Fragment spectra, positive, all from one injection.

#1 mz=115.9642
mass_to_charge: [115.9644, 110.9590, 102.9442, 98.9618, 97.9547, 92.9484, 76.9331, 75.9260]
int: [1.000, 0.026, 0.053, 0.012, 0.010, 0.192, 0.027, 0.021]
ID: Reads as inorganic or metal-containing ion. RT = 881 s

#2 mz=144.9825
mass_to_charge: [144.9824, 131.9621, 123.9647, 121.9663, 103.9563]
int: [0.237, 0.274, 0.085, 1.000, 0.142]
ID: Best ion formula, uncertain: C5H2N2NaS+. This spectrum alone may not be enough to confirm it. Some main peaks are unassigned, so the spectrum may be mixed. RT = 878 s

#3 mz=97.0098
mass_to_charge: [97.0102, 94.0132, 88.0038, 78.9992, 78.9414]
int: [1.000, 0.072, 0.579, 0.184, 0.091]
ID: Composition C2H3F2O2+; not identified further. This scan alone may not settle the call. RT = 882 s

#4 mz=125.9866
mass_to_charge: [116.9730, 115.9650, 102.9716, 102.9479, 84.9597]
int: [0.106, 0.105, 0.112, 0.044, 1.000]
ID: Reads as inorganic or metal-containing ion. RT = 886 s

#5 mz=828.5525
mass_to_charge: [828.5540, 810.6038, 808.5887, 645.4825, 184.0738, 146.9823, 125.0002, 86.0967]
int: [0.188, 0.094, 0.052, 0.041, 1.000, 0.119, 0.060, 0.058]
ion: ["C48H79NO8P+ (precursor)", null, null, null, "C5H15NO4P+", null, "C2H6O4P+", "C5H12N+"]
ID: Probably PC 40:9, C48H78NO8P, as [M+H]+. RT = 872 s

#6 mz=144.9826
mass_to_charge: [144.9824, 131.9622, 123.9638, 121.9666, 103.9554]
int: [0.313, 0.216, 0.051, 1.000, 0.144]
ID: Reads as inorganic or metal-containing ion. This scan alone may not settle the call. RT = 857 s

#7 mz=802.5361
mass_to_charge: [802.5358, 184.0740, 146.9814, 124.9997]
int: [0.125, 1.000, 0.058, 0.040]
ion: ["C44H78NNaO8P+ (precursor)", null, "C2H5NaO4P+", null]
ID: Best ion formula, uncertain: C44H78NNaO8P+. Likely class: Glycerophospholipids. RT = 852 s

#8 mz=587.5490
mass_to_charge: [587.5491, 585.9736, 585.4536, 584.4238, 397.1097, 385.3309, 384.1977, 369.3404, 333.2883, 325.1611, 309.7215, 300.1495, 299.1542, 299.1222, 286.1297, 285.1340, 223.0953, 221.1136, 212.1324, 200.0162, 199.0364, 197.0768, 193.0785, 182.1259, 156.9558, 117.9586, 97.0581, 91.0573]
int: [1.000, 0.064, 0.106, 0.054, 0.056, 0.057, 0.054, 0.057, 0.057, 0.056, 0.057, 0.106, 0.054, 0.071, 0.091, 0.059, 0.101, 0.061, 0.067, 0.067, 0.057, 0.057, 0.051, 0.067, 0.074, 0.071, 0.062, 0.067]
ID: Best ion formula, uncertain: C36H72N2NaO2+. This ion alone may not settle the call. RT = 854 s

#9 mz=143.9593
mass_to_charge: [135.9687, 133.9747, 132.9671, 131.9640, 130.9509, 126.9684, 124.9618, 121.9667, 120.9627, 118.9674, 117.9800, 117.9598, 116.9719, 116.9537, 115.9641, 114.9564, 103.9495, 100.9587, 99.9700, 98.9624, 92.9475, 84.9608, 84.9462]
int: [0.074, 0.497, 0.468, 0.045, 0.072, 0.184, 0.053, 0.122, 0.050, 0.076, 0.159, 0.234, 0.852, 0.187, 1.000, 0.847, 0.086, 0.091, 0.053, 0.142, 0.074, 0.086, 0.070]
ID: Reads as inorganic or metal-containing ion. RT = 883 s

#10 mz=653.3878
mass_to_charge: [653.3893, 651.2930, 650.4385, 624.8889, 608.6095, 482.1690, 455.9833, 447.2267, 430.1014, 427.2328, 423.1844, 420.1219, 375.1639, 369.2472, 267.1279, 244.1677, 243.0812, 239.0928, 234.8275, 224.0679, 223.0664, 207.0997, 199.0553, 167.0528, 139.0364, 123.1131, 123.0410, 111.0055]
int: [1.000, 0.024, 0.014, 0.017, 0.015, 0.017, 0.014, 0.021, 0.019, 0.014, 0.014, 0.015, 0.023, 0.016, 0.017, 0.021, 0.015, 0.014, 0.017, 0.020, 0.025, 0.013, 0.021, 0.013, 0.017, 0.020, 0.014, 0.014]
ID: Reads as siloxane background ion. This scan alone may not settle the call. RT = 857 s

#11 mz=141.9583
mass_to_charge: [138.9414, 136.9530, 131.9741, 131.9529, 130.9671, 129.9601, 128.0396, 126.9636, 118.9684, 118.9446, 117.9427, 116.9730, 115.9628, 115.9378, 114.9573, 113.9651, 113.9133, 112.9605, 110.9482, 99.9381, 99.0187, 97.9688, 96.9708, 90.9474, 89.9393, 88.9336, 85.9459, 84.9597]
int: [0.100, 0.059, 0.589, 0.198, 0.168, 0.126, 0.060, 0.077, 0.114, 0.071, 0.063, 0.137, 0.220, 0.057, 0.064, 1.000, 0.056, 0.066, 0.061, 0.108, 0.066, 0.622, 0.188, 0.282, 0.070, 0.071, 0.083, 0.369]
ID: Reads as inorganic or metal-containing ion. RT = 886 s

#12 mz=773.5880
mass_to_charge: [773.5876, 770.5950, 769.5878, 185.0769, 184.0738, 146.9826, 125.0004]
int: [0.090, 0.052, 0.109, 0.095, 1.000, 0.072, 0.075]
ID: Best ion formula, uncertain: C43H83NO8P+. RT = 875 s

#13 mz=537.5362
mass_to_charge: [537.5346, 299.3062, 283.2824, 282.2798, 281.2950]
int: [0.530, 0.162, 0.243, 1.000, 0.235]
ion: ["C34H69N2O2+ (precursor)", "C18H39N2O+", null, "C18H36NO+", "C18H37N2+"]
ID: [M+H]+ of C34H68N2O2; a weak lead is N-[2-(hexadecanoylamino)ethyl]hexadecanamide, CCCCCCCCCCCCCCCC(=O)NCCNC(=O)CCCCCCCCCCCCCCC or something close to it. Likely class: Fatty Acyls. RT = 876 s.
Ranked candidates for C34H68N2O2 [M+H]+: N-[2-(hexadecanoylamino)ethyl]hexadecanamide, CCCCCCCCCCCCCCCC(=O)NCCNC(=O)CCCCCCCCCCCCCCC 67%; not listed 33%

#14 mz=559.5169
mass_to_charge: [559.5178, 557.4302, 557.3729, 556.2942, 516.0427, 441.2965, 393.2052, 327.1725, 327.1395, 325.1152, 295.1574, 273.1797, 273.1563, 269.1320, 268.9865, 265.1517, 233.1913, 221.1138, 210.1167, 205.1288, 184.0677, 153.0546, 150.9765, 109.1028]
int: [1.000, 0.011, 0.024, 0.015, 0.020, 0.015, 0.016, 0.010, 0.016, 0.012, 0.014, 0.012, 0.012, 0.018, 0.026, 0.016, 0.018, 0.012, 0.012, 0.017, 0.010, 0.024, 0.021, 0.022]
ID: Best ion formula, uncertain: C34H68N2NaO2+. This ion alone may not settle the call. RT = 870 s

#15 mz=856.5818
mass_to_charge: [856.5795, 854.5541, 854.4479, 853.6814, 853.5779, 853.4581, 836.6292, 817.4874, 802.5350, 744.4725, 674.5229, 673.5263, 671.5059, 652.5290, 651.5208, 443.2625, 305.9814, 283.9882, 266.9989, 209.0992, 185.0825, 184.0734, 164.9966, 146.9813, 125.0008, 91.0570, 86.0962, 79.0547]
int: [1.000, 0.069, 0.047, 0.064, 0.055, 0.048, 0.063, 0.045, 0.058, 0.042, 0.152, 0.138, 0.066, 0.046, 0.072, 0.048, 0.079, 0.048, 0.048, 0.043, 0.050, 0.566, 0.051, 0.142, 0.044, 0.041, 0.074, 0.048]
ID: By mass alone: 86.0962 C5H12N+, 79.0547 C6H7+. No confident formula. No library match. RT = 858 s

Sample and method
Organism or sample type: Homo sapiens
MS platform: maXis 4G
Preparation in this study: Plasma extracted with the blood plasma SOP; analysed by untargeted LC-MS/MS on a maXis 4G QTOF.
Material: blood plasma
Clinical group: healthy
Data set: Nobel twin study blood plasma
MassIVE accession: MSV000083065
